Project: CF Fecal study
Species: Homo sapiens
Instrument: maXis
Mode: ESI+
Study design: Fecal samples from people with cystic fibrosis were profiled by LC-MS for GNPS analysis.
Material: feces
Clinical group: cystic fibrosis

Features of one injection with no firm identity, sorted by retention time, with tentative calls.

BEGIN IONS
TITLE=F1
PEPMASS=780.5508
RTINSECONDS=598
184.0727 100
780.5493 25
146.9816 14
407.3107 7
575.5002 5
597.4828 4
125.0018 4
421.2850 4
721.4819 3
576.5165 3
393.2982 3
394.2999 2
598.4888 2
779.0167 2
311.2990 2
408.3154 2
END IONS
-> Tentative composition C42H80NNaO8P+.
Assigned peaks: 780.5493 = C42H80NNaO8P+ (precursor); 407.3107 = C23H44NaO4+; 146.9816 = C2H5NaO4P+

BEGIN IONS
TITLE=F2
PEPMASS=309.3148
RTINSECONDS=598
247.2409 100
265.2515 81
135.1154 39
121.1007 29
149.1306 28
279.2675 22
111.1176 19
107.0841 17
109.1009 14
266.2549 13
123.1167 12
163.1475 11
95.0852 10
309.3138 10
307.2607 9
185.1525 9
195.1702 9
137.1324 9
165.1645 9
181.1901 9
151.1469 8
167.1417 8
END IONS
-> Tentative composition C21H41O+.
Assigned peaks: 309.3138 = C21H41O+ (precursor); 279.2675 = C19H35O+ loss of C2H6; 265.2515 = C18H33O+ loss of C3H8; 247.2409 = C18H31+ loss of C3H10O; 167.1417 = C11H19O+ loss of C10H22; 165.1645 = C12H21+ loss of C9H20O; 163.1475 = C12H19+ loss of C9H22O; 151.1469 = C11H19+ loss of C10H22O; 137.1324 = C10H17+ loss of C11H24O; 123.1167 = C9H15+ loss of C12H26O; 121.1007 = C9H13+ loss of C12H28O; 111.1176 = C8H15+ loss of C13H26O; 109.1009 = C8H13+; 95.0852 = C7H11+

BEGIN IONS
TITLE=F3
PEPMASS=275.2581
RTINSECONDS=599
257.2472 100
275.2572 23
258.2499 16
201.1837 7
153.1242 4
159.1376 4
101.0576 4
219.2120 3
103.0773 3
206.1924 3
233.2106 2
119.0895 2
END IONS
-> Likely formula C16H34O3 ([M+H]+, ion C16H35O3+).
Assigned peaks: 275.2572 = C16H35O3+ (precursor); 257.2472 = C16H33O2+ loss of H2O; 201.1837 = C12H25O2+ loss of C4H10O

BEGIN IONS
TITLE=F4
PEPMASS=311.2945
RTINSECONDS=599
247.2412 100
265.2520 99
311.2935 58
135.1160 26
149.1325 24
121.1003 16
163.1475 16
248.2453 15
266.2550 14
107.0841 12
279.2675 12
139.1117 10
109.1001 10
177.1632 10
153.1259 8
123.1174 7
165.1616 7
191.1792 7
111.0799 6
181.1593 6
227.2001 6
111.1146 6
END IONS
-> A weak lead: FA 18:1 ethyl ester, C20H38O2, [M+H]+.
Assigned peaks: 311.2935 = C20H39O2+ (precursor); 279.2675 = C19H35O+ loss of CH4O; 265.2520 = C18H33O+ loss of C2H6O; 247.2412 = C18H31+ loss of C2H8O2; 227.2001 = C14H27O2+ loss of C6H12; 181.1593 = C12H21O+ loss of C8H18O; 163.1475 = C12H19+ loss of C8H20O2; 149.1325 = C11H17+ loss of C9H22O2; 139.1117 = C9H15O+ loss of C11H24O; 135.1160 = C10H15+ loss of C10H24O2; 123.1174 = C9H15+ loss of C11H24O2; 121.1003 = C9H13+ loss of C11H26O2; 111.0799 = C7H11O+; 109.1001 = C8H13+

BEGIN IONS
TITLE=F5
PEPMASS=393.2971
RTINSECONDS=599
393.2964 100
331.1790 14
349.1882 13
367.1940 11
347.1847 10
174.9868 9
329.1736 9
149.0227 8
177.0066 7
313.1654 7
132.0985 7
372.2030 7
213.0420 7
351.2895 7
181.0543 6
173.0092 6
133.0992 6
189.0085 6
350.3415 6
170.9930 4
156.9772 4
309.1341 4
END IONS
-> Ion formula C22H42NaO4+; adduct and structure open. Another ion of the same compound would help confirm this.

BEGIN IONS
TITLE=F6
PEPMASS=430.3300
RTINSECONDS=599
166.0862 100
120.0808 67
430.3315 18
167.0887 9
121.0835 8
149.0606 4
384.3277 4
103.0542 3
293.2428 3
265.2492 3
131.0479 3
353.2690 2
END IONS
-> A weak lead: FA 18:1 amide of phenylalanine, C27H43NO3, [M+H]+.
Assigned peaks: 430.3315 = C27H44NO3+ (precursor); 166.0862 = C9H12NO2+; 149.0606 = C9H9O2+; 120.0808 = C8H10N+

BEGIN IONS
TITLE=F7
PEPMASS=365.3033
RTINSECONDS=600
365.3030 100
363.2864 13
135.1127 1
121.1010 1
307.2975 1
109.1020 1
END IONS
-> Tentative composition C23H41O3+. A better scan would help confirm this.

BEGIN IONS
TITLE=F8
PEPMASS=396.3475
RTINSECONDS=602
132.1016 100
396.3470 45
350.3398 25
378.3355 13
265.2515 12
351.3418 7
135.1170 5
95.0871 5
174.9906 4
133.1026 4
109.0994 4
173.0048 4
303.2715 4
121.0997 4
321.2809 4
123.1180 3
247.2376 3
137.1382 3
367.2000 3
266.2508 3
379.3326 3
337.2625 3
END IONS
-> Tentative composition C24H46NO3+. A better scan would help confirm this.
Assigned peaks: 396.3470 = C24H46NO3+ (precursor); 378.3355 = C24H44NO2+ loss of H2O; 350.3398 = C23H44NO+ loss of CH2O2; 265.2515 = C18H33O+ loss of C6H13NO2; 135.1170 = C10H15+; 132.1016 = C6H14NO2+

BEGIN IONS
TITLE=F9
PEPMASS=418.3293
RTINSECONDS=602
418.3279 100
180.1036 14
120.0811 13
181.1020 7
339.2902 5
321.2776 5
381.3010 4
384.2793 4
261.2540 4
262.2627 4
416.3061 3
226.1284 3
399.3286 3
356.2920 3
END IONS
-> Ion formula C24H45NNaO3+; adduct and structure open. Another ion of the same compound would help confirm this.
Assigned peaks: 418.3279 = C24H45NNaO3+ (precursor); 339.2902 = C21H39O3+ loss of C3H6NNa; 120.0811 = C8H10N+

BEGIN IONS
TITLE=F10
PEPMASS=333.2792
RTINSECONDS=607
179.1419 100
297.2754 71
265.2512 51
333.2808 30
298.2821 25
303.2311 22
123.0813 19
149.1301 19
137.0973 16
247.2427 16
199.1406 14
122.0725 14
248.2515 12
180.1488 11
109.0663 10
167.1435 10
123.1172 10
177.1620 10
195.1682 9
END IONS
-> A weak lead: FA 22:4, C22H36O2, [M+H]+. A better scan would help confirm this.
Assigned peaks: 333.2808 = C22H37O2+ (precursor); 303.2311 = C20H31O2+ loss of C2H6; 265.2512 = C18H33O+ loss of C4H4O; 247.2427 = C18H31+ loss of C4H6O2; 179.1419 = C12H19O+ loss of C10H18O; 167.1435 = C11H19O+ loss of C11H18O; 123.1172 = C9H15+; 123.0813 = C8H11O+; 122.0725 = C8H10O+•

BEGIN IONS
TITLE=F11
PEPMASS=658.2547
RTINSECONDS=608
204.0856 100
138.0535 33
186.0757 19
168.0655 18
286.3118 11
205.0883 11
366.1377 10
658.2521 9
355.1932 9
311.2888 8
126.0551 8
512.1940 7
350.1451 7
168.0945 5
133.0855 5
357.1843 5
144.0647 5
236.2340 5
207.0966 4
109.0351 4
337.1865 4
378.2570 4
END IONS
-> [M+H-H2O]+ of C26H45NO19; probably Glycan Le-Y Tetra, CC(=O)NC1C(O)OC(CO)C(OC2OC(CO)C(O)C(O)C2OC2OC(C)C(O)C(O)C2O)C1OC1OC(C)C(O)C(O)C1O or a near isomer.
Assigned peaks: 658.2521 = C26H44NO18+ (precursor); 366.1377 = C14H24NO10+; 357.1843 = C25H25O2+; 350.1451 = C14H24NO9+; 286.3118 = C18H40NO+; 204.0856 = C8H14NO5+; 186.0757 = C8H12NO4+; 168.0655 = C8H10NO3+; 144.0647 = C6H10NO3+; 133.0855 = C6H13O3+; 126.0551 = C6H8NO2+

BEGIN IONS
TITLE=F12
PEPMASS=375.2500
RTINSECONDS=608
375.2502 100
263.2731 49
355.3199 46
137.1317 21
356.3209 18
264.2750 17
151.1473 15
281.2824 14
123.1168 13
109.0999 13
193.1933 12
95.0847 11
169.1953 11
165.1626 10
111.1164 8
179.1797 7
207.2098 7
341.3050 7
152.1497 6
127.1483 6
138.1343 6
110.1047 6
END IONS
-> Likely formula C21H36O4 ([M+Na]+, ion C21H36NaO4+). Another ion of the same compound would help confirm this.
Assigned peaks: 375.2502 = C21H36NaO4+ (precursor); 263.2731 = C19H35+ loss of C2HNaO4; 207.2098 = C15H27+ loss of C6H9NaO4; 179.1797 = C13H23+ loss of C8H13NaO4; 169.1953 = C12H25+; 165.1626 = C12H21+; 151.1473 = C11H19+; 137.1317 = C10H17+; 127.1483 = C9H19+; 123.1168 = C9H15+; 111.1164 = C8H15+; 109.0999 = C8H13+; 95.0847 = C7H11+

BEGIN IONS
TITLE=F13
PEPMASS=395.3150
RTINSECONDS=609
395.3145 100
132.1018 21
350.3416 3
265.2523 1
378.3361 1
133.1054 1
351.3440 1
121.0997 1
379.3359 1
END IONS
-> Tentative composition C22H44NaO4+. Another ion of the same compound would help confirm this.

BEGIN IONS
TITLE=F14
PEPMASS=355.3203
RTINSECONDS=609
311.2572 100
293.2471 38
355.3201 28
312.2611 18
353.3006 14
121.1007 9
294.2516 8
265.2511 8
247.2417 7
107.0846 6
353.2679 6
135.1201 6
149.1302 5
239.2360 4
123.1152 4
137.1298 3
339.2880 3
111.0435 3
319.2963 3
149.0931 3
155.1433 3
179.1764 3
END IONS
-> Tentative composition C22H43O3+.
Assigned peaks: 355.3201 = C22H43O3+ (precursor); 311.2572 = C19H35O3+ loss of C3H8; 293.2471 = C19H33O2+ loss of C3H10O; 265.2511 = C18H33O+ loss of C4H10O2; 239.2360 = C16H31O+ loss of C6H12O2; 121.1007 = C9H13+; 107.0846 = C8H11+
Ranked candidates for C22H42O3 [M+H]+: 3-hydroxybutyl (Z)-octadec-9-enoate, CCCCCCCCC=CCCCCCCCC(=O)OCCC(C)O: 0.07; 2-hydroxybutyl (Z)-octadec-9-enoate, CCCCCCCCC=CCCCCCCCC(=O)OCC(O)CC: 0.05; 4-hydroxybutyl (Z)-octadec-9-enoate, CCCCCCCCC=CCCCCCCCC(=O)OCCCCO: 0.04; something else: 0.84

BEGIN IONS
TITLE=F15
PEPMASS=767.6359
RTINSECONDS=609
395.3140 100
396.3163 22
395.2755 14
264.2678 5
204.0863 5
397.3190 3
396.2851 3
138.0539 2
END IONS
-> Tentative composition C44H88NaO8+. Another ion of the same compound would help confirm this.

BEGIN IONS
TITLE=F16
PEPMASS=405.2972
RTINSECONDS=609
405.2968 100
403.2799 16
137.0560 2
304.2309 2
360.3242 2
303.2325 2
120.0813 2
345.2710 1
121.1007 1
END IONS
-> By mass alone: 121.1007 C9H13+, 120.0813 C8H10N+. No formula scored well. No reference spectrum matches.

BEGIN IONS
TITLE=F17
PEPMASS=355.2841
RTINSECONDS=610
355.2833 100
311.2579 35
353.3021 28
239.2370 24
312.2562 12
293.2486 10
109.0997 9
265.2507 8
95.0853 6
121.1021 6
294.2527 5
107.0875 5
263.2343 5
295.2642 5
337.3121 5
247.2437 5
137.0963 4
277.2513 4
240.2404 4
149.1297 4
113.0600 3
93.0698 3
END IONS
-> Likely formula C21H38O4 ([M+H]+, ion C21H39O4+).
Assigned peaks: 355.2833 = C21H39O4+ (precursor); 311.2579 = C19H35O3+ loss of C2H4O; 295.2642 = C19H35O2+ loss of C2H4O2; 293.2486 = C19H33O2+ loss of C2H6O2; 277.2513 = C19H33O+ loss of C2H6O3; 265.2507 = C18H33O+ loss of C3H6O3; 239.2370 = C16H31O+ loss of C5H8O3; 137.0963 = C9H13O+; 121.1021 = C9H13+; 113.0600 = C6H9O2+; 95.0853 = C7H11+; 93.0698 = C7H9+

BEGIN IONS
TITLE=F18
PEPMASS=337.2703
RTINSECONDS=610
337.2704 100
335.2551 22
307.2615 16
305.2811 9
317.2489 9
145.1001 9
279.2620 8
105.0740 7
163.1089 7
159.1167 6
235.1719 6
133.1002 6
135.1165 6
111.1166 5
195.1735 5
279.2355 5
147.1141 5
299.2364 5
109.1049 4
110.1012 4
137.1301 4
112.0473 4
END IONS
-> By mass alone: 135.1165 C10H15+, 111.1166 C8H15+. No formula scored well. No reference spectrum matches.

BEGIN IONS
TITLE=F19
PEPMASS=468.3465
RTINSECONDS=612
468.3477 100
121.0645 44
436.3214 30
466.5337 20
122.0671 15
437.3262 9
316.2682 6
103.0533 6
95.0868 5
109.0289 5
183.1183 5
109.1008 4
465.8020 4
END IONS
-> Losses from the precursor: CH4O to 436.3214. By mass alone: 109.1008 C8H13+, 109.0289 C6H5O2+. No formula scored well. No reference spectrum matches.

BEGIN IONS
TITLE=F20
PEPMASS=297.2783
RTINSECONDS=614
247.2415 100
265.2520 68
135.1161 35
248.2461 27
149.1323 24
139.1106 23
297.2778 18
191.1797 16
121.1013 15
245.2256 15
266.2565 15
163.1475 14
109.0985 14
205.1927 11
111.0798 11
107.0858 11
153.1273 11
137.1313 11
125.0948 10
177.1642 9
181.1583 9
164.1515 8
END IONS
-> Likely formula C19H36O2 ([M+H]+, ion C19H37O2+).
Assigned peaks: 297.2778 = C19H37O2+ (precursor); 265.2520 = C18H33O+ loss of CH4O; 247.2415 = C18H31+ loss of CH6O2; 245.2256 = C18H29+ loss of CH8O2; 181.1583 = C12H21O+ loss of C7H16O; 163.1475 = C12H19+ loss of C7H18O2; 153.1273 = C10H17O+ loss of C9H20O; 149.1323 = C11H17+ loss of C8H20O2; 139.1106 = C9H15O+ loss of C10H22O; 137.1313 = C10H17+ loss of C9H20O2; 135.1161 = C10H15+ loss of C9H22O2; 125.0948 = C8H13O+ loss of C11H24O; 121.1013 = C9H13+ loss of C10H24O2; 111.0798 = C7H11O+ loss of C12H26O; 107.0858 = C8H11+ loss of C11H26O2

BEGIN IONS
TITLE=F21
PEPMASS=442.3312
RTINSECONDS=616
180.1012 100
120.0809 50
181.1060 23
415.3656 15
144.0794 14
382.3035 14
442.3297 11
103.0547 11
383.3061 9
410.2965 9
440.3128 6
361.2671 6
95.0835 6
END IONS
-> Likely formula C28H43NO3 ([M+H]+, ion C28H44NO3+). Likely class: Carboxylic acids and derivatives.
Assigned peaks: 442.3297 = C28H44NO3+ (precursor); 180.1012 = C10H14NO2+; 144.0794 = C10H10N+; 120.0809 = C8H10N+; 103.0547 = C8H7+
Ranked candidates for C28H43NO3 [M+H]+: CCCCCCCCCCCCCC=CC=CC(=O)NC(Cc1ccccc1)C(=O)OC (in silico): 0.12; something else: 0.88

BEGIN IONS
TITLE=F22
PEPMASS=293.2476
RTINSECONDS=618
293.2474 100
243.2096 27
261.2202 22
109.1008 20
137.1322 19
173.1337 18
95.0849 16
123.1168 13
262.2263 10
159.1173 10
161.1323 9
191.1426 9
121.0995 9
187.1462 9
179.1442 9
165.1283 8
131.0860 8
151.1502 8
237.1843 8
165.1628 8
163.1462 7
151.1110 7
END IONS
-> A weak lead: FA 18:3 methyl ester, C19H32O2, [M+H]+.
Assigned peaks: 293.2474 = C19H33O2+ (precursor); 261.2202 = C18H29O+ loss of CH4O; 243.2096 = C18H27+ loss of CH6O2; 237.1843 = C15H25O2+ loss of C4H8; 191.1426 = C13H19O+ loss of C6H14O; 165.1628 = C12H21+ loss of C7H12O2; 165.1283 = C11H17O+ loss of C8H16O; 161.1323 = C12H17+ loss of C7H16O2; 159.1173 = C12H15+ loss of C7H18O2; 151.1110 = C10H15O+ loss of C9H18O; 137.1322 = C10H17+ loss of C9H16O2; 131.0860 = C10H11+ loss of C9H22O2; 123.1168 = C9H15+ loss of C10H18O2; 109.1008 = C8H13+ loss of C11H20O2; 95.0849 = C7H11+ loss of C12H22O2
